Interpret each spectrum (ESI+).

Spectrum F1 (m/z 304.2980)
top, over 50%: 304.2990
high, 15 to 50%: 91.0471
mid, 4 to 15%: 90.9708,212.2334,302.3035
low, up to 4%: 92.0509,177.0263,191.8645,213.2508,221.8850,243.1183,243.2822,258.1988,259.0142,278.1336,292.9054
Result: Composition C21H38N+; not identified further. This scan alone may not settle the call. Retention 10.0 min.

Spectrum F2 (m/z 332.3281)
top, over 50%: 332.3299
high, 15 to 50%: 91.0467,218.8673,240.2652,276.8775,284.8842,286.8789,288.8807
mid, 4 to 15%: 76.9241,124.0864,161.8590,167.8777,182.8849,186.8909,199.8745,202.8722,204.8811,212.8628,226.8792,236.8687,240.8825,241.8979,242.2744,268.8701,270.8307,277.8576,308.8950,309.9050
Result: Ion formula probably C23H42N+. This scan alone may not settle the call. Much of the strong signal is not assigned to this ion. Retention 10.0 min.

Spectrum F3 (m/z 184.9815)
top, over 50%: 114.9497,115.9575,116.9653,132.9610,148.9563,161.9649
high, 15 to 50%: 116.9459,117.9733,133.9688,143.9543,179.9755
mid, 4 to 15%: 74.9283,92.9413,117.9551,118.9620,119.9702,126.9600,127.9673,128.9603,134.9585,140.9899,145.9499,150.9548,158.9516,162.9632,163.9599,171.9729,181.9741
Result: Likely inorganic or metal-containing ion. (p = 0.80). Retention 10.0 min.

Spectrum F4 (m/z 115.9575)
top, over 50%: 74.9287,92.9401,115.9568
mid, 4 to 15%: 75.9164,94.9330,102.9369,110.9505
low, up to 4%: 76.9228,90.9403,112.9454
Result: Likely inorganic or metal-containing ion. (p = 0.80). Retention 10.0 min.

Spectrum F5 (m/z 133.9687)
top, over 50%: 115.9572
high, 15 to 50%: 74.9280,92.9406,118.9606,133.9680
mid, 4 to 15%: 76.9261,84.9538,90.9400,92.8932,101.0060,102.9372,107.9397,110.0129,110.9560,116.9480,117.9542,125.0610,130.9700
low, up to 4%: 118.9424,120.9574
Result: Likely inorganic or metal-containing ion. (p = 0.80). Retention 10.1 min.

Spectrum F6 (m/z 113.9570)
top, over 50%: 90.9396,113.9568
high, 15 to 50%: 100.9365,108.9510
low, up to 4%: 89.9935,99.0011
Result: Likely inorganic or metal-containing ion. (p = 0.80). Retention 10.1 min.

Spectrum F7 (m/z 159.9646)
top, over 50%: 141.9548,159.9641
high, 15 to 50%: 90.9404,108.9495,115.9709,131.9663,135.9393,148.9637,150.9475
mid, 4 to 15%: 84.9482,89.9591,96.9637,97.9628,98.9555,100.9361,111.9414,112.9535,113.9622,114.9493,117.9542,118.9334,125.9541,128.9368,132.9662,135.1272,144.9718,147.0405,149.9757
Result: Likely inorganic or metal-containing ion. This scan alone may not settle the call. (p = 0.78). Retention 10.1 min.

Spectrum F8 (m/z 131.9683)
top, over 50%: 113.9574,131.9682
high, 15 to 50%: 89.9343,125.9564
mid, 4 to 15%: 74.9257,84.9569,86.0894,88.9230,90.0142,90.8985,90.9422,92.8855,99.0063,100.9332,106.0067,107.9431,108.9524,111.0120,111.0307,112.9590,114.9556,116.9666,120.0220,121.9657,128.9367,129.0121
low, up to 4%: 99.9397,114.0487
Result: Likely inorganic or metal-containing ion. This scan alone may not settle the call. (p = 0.78). Retention 10.1 min.

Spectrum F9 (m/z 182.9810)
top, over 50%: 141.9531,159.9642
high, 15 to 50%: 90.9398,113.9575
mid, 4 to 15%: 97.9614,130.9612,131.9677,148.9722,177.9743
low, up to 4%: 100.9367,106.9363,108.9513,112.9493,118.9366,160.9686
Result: Likely inorganic or metal-containing ion. (p = 0.80). Retention 10.1 min.

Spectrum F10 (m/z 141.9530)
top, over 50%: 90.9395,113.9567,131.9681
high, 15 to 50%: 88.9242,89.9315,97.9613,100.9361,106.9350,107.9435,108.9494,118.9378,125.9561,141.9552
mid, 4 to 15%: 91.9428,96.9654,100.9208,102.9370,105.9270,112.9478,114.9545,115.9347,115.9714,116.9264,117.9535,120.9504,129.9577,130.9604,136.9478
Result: Likely inorganic or metal-containing ion. (p = 0.80). Retention 10.2 min.

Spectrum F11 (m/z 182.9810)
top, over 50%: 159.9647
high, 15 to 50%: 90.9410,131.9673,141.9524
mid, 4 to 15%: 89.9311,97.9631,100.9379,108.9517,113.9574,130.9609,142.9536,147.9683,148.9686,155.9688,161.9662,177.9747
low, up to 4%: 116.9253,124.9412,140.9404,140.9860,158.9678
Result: Likely inorganic or metal-containing ion. (p = 0.80). Retention 10.6 min.

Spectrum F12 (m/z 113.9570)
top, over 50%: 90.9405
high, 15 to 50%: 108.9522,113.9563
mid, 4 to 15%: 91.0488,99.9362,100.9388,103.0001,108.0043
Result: Likely inorganic or metal-containing ion. (p = 0.80). Retention 10.6 min.

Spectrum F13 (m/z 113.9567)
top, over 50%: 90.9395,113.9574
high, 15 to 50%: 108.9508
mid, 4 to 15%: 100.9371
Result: Likely inorganic or metal-containing ion. (p = 0.80). Retention 11.2 min.

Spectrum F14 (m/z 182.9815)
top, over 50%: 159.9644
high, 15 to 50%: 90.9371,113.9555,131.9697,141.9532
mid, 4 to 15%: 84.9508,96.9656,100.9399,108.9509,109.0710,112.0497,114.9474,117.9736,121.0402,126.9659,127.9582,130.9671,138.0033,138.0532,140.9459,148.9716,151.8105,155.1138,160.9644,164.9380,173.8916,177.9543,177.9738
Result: Likely inorganic or metal-containing ion. This scan alone may not settle the call. (p = 0.78). Retention 11.2 min.

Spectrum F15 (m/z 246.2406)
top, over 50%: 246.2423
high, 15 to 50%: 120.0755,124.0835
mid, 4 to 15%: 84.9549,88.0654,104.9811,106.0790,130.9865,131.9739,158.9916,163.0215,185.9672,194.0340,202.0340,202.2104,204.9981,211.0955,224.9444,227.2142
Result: Ion formula probably C14H32NO2+. This scan alone may not settle the call. Retention 11.4 min.

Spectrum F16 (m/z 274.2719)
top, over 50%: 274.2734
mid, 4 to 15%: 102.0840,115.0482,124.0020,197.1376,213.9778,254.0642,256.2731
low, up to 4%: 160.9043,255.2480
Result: Ion formula probably C16H36NO2+. This scan alone may not settle the call. Retention 11.5 min.

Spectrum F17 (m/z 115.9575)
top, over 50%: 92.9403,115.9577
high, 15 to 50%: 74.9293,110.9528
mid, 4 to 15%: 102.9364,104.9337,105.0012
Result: Likely inorganic or metal-containing ion. (p = 0.80). Retention 12.2 min.

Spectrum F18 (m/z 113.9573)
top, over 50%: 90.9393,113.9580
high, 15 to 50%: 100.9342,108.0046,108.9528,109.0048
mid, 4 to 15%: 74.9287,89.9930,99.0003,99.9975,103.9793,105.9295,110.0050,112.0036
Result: Likely inorganic or metal-containing ion. (p = 0.80). Retention 12.2 min.

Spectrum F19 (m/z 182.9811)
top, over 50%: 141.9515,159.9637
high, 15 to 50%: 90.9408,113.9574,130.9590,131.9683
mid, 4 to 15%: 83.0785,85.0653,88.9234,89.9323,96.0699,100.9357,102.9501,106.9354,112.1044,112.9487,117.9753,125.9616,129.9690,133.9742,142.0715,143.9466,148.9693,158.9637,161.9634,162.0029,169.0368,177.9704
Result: Likely inorganic or metal-containing ion. (p = 0.80). Retention 12.3 min.

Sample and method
Organism listed for the study: Homo sapiens
Acquired on: maXis
Study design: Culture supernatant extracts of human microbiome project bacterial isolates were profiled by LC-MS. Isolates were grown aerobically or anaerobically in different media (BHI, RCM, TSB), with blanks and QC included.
This injection: extract: SPE, 100% methanol elution; medium: tryptic soy broth; strain: Actinomyces massiliensis F0489; setting: aerobic; material: culture supernatant; method: C18 reverse phase, positive ESI, maXis Impact HD
Title: HMP cultures full set
